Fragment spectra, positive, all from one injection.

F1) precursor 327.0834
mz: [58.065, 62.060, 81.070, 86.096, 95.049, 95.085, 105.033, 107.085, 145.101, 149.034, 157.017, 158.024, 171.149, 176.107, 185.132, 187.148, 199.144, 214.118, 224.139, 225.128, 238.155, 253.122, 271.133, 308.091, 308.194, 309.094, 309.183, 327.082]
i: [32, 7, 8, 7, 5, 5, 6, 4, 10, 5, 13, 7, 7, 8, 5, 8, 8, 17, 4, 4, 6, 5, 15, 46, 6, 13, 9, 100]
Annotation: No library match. No confident formula. Small ions: 171.149 C9H19N2O+, 145.101 C11H13+, 107.085 C8H11+, 95.085 C7H11+, 95.049 C6H7O+, 86.096 C5H12N+, 81.070 C6H9+, 62.060 C2H8NO+, 58.065 C3H8N+. Commonly read as 86.096 (leucine or isoleucine immonium), though other structures fit. tR 224 s.

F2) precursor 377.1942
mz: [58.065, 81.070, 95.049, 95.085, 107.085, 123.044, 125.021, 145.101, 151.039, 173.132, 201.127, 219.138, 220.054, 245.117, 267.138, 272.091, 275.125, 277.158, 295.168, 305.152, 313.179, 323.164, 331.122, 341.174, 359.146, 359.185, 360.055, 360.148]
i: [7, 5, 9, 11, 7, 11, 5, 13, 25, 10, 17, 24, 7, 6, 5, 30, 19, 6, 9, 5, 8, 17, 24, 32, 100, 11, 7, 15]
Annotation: Ion C21H29O6+, likely [M+H]+ of C21H28O6; structure open. tR 234 s.

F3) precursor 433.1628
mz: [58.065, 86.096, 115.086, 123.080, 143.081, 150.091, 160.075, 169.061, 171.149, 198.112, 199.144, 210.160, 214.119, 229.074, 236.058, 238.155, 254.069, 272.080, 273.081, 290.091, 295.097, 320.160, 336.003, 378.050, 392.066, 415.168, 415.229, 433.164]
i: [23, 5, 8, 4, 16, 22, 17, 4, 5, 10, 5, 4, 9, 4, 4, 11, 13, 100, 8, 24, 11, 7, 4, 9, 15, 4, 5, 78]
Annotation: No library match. No confident formula. Small ions: 150.091 C9H12NO+, 143.081 C6H11N2O2+, 115.086 C5H11N2O+, 86.096 C5H12N+, 58.065 C3H8N+. tR 239 s.

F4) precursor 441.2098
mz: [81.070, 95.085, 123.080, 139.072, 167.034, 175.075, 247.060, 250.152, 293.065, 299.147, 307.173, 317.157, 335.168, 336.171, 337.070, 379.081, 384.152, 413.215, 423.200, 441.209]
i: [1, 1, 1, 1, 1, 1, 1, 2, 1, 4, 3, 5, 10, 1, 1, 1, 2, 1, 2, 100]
annotation: ["C6H9+", "C7H11+", "C8H11O+", "C6H12NaO2+", "C8H7O4+", "C11H11O2+", "C13H11O5+", "C11H21N3NaO2+", null, "C14H20N4NaO2+", "C13H24N4NaO3+", "C14H22N4NaO3+", "C14H24N4NaO4+", null, null, null, "C18H23N3NaO5+ (C3H7N lost)", "C20H30N4NaO4+ (CO lost)", "C21H28N4NaO4+ (H2O lost)", "C21H30N4NaO5+ (precursor)"]
Annotation: Ion C21H30N4NaO5+, likely [M+Na]+ of C21H30N4O5; structure open. Likely class: Carboxylic acids and derivatives. Estimated probability 0.77. tR 224 s.

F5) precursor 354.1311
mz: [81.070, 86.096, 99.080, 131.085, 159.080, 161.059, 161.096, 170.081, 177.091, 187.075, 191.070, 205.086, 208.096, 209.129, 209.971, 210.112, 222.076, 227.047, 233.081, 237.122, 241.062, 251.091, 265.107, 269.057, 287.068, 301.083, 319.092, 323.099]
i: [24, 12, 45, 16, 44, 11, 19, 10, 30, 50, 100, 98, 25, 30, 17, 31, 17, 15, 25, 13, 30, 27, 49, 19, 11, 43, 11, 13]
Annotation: Likely calcium adduct ion: CaC11H26N2O8+. Estimated probability 0.66. tR 227 s.

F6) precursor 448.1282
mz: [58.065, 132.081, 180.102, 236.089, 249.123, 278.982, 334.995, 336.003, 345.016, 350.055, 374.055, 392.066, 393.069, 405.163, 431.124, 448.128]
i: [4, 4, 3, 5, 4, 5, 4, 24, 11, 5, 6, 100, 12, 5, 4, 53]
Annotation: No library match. Tentative formulas, best first: C18H28NO8P2+ (score 0.23, explains 83%). Neutral losses: C4H8 to 392.066. tR 238 s.

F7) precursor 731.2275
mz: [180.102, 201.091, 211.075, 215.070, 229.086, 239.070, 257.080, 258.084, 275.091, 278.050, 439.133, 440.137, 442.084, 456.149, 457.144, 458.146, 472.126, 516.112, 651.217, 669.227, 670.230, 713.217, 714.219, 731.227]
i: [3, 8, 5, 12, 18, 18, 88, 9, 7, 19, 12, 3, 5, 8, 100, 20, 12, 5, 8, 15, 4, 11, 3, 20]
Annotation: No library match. Tentative formulas, best first: C34H39N2O16+ (score 0.78, explains 97%). If right, neutral C34H38N2O16, [M+H]+. If C34H39N2O16+: main product ions: 713.217 C34H37N2O15+, 669.227 C33H37N2O13+, 651.217 C33H35N2O12+, 516.112 C24H22NO12+, 456.149 C20H26NO11+, 439.133 C19H23N2O10+, 278.050 C9H12NO9+, 275.091 C15H15O5+, 257.080 C15H13O4+, 239.070 C15H11O3+, 229.086 C14H13O3+, 215.070 C13H11O3+, 211.075 C14H11O2+, 201.091 C13H13O2+. Neutral losses: H2O to 713.217. tR 237 s.

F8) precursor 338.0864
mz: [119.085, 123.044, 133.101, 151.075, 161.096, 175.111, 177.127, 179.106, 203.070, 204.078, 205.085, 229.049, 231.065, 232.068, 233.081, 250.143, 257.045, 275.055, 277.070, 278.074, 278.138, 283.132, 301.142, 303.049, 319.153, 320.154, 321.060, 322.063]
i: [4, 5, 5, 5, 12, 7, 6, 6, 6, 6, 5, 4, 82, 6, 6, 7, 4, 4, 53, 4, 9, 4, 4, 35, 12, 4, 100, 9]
annotation: ["C9H11+", "C7H7O2+", "C10H13+", "C9H11O2+", "C11H13O+", "C12H15O+", null, null, "C12H11O3+", null, "C12H13O3+", "C13H9O4+", "C13H11O4+", null, "C13H13O4+", null, "C14H9O5+ (CH7NO3 lost)", "C14H11O6+ (CH5NO2 lost)", "C14H13O6+ (CH3NO2 lost)", null, null, null, null, "C15H11O7+ (H2O + NH3 lost)", null, null, "C15H13O8+ (NH3 lost)", null]
Annotation: Tentatively alternarian acid, COc1cc(O)c(C(=O)O)c(-c2c(C)cc(C(=O)O)oc2=O)c1 or a related isomer (C15H12O8, [M+NH4]+). Estimated probability 0.55. tR 227 s.
Candidates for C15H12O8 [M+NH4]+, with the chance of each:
alternarian acid, COc1cc(O)c(C(=O)O)c(-c2c(C)cc(C(=O)O)oc2=O)c1: 19%
COc1cc(O)cc(-c2c(C)cc(C(=O)O)oc2=O)c1C(=O)O: 6%
COc1cc(O)c(C(=O)O)c(-c2c(C)cc(=O)oc2C(=O)O)c1: 4%
not listed: 71%

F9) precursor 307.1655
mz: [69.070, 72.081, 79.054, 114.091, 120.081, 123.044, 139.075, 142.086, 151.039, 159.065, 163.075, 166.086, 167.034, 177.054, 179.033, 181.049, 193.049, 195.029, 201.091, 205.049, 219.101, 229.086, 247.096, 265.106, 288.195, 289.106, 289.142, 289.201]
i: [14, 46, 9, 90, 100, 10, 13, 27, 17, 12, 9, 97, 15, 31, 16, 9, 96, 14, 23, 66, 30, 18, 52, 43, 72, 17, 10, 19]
annotation: ["C5H9+", "C4H10N+", "C6H7+", "C6H12NO+", "C8H10N+", "C7H7O2+", "C8H11O2+", "C7H12NO2+", "C8H7O3+", "C7H11O4+", "C10H11O2+", "C9H12NO2+", "C8H7O4+", "C10H9O3+", "C9H7O4+", "C9H9O4+", "C10H9O4+", null, "C13H13O2+", "C11H9O4+", "C13H15O3+ (C3H8N2O lost)", "C14H13O3+ (C2H10N2O lost)", "C14H15O4+ (C2H8N2 lost)", null, null, null, null, null]
Annotation: Tentatively Acetyl-valyl-phenylalanine, CC(=O)NC(C(=O)NC(Cc1ccccc1)C(=O)O)C(C)C or a related isomer (C16H22N2O4, [M+H]+). Likely class: Carboxylic acids and derivatives. Estimated probability 0.51. tR 230 s.
Candidates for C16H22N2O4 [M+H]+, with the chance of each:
Acetyl-valyl-phenylalanine, CC(=O)NC(C(=O)NC(Cc1ccccc1)C(=O)O)C(C)C: 32%
not listed: 68%

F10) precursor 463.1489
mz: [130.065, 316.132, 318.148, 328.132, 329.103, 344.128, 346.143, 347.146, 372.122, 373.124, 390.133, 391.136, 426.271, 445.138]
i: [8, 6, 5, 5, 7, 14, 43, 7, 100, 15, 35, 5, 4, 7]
annotation: ["C9H8N+", "C21H18NO2+", "C21H20NO2+", "C22H18NO2+", null, "C22H18NO3+", "C22H20NO3+", null, "C23H18NO4+ (C2H5NO3 lost)", null, "C23H20NO5+ (C2H3NO2 lost)", null, null, "C25H21N2O6+ (H2O lost)"]
Annotation: Ion C25H23N2O7+, likely [M+H]+ of C25H22N2O7; structure open. Estimated probability 0.76. tR 236 s.

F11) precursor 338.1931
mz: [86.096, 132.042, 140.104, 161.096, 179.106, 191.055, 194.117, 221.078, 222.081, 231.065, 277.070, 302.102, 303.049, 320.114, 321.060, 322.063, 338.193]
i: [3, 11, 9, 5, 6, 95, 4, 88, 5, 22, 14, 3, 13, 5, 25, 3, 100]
annotation: [null, "C6H7NNaO+", "C6H15NNaO+", "C11H13O+", "C11H15O2+", null, null, "C10H14NaO4+", null, null, null, null, null, null, null, null, "C16H29NNaO5+ (precursor)"]
Annotation: Ion C16H29NNaO5+, likely [M+Na]+ of C16H29NO5; structure open. This ion alone may not settle the call. Estimated probability 0.77. tR 231 s.

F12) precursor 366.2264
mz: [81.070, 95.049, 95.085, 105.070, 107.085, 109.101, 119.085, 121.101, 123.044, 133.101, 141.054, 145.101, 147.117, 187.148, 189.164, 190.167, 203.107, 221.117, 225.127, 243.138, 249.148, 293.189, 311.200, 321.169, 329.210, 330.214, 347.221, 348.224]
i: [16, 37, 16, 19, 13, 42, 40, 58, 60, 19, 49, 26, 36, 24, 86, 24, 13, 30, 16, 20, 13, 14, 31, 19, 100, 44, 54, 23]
annotation: ["C6H9+", "C6H7O+", "C7H11+", "C8H9+", "C8H11+", "C8H13+", "C9H11+", null, "C7H7O2+", "C10H13+", "C7H9O3+", "C11H13+", "C11H15+", "C14H19+", "C14H21+", null, "C13H15O2+", "C13H17O3+", null, null, "C15H21O3+", null, null, "C18H25O5+ (C2H7N lost)", null, null, null, null]
Annotation: Ion C20H32NO5+, likely [M+NH4]+ of C20H28O5; structure open. Estimated probability 0.73. tR 231 s.

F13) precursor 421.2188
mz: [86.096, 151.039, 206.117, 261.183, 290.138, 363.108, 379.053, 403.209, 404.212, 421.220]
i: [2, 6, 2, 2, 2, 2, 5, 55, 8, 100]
annotation: [null, "C8H7O3+", null, null, null, null, null, "C21H32NaO6+ (H2O lost)", null, "C21H34NaO7+ (precursor)"]
Annotation: Ion C21H34NaO7+, likely [M+Na]+ of C21H34O7; structure open. This scan alone may not settle the call. Estimated probability 0.91. tR 229 s.

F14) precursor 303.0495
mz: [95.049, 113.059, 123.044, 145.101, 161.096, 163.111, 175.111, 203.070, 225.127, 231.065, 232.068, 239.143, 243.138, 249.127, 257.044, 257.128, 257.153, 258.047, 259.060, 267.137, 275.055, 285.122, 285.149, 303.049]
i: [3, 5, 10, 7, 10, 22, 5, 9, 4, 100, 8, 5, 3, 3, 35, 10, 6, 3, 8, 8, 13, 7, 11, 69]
annotation: [null, null, "C7H7O2+", null, null, null, null, "C12H11O3+ (C3O4 lost)", null, "C13H11O4+ (C2O3 lost)", null, null, null, null, "C14H9O5+ (CH2O2 lost)", null, null, null, "C14H11O5+ (CO2 lost)", null, "C14H11O6+ (CO lost)", null, null, "C15H11O7+ (precursor)"]
Annotation: The ion is C15H11O7+. This scan alone may not settle the call. Estimated probability 0.98. tR 231 s.

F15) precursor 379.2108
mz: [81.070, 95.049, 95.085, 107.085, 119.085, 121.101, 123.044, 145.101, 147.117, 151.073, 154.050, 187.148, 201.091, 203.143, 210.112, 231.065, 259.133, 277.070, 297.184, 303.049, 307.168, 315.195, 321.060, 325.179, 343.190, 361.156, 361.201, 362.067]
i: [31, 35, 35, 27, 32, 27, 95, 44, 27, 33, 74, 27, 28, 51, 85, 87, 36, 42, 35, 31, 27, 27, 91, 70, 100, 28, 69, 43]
annotation: ["C6H9+", "C6H7O+", "C7H11+", "C8H11+", "C9H11+", null, "C7H7O2+", "C11H13+", "C11H15+", null, null, "C14H19+", "C13H13O2+", "C14H19O+", null, null, "C16H19O3+", null, "C20H25O2+ (CH6O4 lost)", null, "C21H23O2+ (H8O4 lost)", "C20H27O3+ (CH2O2 + H2O lost)", null, "C21H25O3+ (3 H2O lost)", "C21H27O4+ (2 H2O lost)", null, "C21H29O5+ (H2O lost)", null]
Annotation: Ion C21H31O6+, likely [M+H]+ of C21H30O6; structure open. Estimated probability 0.77. tR 226 s.

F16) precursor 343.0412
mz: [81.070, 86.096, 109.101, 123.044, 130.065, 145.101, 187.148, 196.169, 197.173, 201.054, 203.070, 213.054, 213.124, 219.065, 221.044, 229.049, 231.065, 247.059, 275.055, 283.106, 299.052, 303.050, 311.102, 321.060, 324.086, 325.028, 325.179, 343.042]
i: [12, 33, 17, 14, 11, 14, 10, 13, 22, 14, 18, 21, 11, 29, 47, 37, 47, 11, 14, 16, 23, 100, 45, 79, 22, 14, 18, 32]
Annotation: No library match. No confident formula. Neutral losses: CO2 to 299.052. Small ions: 130.065 C9H8N+, 123.044 C7H7O2+, 109.101 C8H13+, 86.096 C5H12N+, 81.070 C6H9+. Commonly read as 86.096 (leucine or isoleucine immonium), though other structures fit. tR 228 s.

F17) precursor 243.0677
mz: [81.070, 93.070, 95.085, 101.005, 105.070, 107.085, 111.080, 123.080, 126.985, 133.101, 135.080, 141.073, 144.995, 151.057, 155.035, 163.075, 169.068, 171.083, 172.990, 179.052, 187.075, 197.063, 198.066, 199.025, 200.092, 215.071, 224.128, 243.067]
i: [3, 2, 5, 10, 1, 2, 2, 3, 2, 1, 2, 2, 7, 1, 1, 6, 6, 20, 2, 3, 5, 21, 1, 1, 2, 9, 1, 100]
annotation: ["C6H9+", "C7H9+", "C7H11+", "C4H5OS+", "C8H9+", "C8H11+", "C7H11O+", "C8H11O+", "C5H3O2S+", "C10H13+", "C9H11O+", "C8H13S+", "C5H5O3S+ (C6H10O lost)", "C9H11S+ (C2H4O4 lost)", null, "C10H11O2+ (CH4O2S lost)", "C9H13OS+ (C2H2O3 lost)", "C9H15OS+ (C2O3 lost)", "C6H5O4S+ (C5H10 lost)", "C10H11OS+ (CH2O2 + H2O lost)", null, "C10H13O2S+ (CH2O2 lost)", null, null, null, null, null, "C11H15O4S+ (precursor)"]
Annotation: Best ion formula, uncertain: C11H15O4S+. This scan alone may not settle the call. Estimated probability 0.71. tR 225 s.
Candidates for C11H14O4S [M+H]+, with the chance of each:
COC(=CC(=O)O)C1=C(C)SC(C)CC1=O: 28%
COC(=CC(=O)O)C1=C(C)SC(=O)CC1C: 11%
not listed: 61%

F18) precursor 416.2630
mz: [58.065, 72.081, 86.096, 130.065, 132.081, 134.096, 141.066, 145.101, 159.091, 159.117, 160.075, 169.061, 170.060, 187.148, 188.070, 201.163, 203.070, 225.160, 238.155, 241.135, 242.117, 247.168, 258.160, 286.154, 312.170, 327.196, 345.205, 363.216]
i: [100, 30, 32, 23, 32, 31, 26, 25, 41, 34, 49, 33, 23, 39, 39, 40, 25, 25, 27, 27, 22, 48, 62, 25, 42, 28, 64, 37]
annotation: [null, null, null, null, null, null, null, "C11H13+", null, "C12H15+", "C10H10NO+", null, "C11H8NO+", "C14H19+", "C11H10NO2+", "C15H21+", "C12H11O3+", null, null, null, null, null, null, null, null, null, "C21H29O4+ (H9NO3 lost)", "C21H31O5+ (2 H2O + NH3 lost)"]
Annotation: Best ion formula, uncertain: C21H38NO7+. This scan alone may not settle the call. Estimated probability 0.90. tR 225 s.

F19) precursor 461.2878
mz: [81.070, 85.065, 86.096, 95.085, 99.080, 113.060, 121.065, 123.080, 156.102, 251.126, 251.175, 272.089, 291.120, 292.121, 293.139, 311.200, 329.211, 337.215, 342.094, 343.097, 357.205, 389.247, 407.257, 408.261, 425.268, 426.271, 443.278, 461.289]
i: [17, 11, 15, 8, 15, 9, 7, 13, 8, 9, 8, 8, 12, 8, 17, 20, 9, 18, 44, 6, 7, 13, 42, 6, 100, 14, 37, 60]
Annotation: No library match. No confident formula. Neutral losses: H2O to 443.278, 2 H2O to 425.268, 3 H2O to 407.257. Small ions: 156.102 C8H14NO2+, 123.080 C8H11O+, 121.065 C8H9O+, 113.060 C6H9O2+, 99.080 C6H11O+, 95.085 C7H11+, 86.096 C5H12N+, 85.065 C5H9O+, 81.070 C6H9+. Commonly read as 86.096 (leucine or isoleucine immonium), though other structures fit. tR 239 s.

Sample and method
Sample origin: Alternaria
MS platform: Q Exactive
Sample: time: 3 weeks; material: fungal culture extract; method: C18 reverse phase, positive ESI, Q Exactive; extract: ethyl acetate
Data set: Chemical and Genetic Fungal Diversity
